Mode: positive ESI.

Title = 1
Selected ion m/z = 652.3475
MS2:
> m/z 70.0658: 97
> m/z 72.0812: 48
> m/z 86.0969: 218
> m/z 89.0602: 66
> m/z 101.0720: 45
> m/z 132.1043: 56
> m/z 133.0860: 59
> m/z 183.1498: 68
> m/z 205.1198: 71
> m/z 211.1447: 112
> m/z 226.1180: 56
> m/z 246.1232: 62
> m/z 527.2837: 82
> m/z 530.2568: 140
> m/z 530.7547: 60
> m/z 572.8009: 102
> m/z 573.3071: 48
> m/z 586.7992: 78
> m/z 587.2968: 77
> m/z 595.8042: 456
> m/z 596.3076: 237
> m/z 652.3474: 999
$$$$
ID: Fragments with one fitting formula: 101.0720 C4H9N2O+, 89.0602 C4H9O2+, 86.0969 C5H12N+, 72.0812 C4H10N+, 70.0658 C4H8N+. Often a marker: 86.0969 (leucine or isoleucine immonium), 70.0658 (proline immonium); isomers are possible. Observed at 4.8 min.

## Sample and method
Sample origin: Fusarium domesticum
Mass spectrometer: impact
Treatment: monoculture (no partner)
Medium: cheese curd agar
Strain: 554A
Project: Fungi IKproject pooledbiologicalreplicates MS2
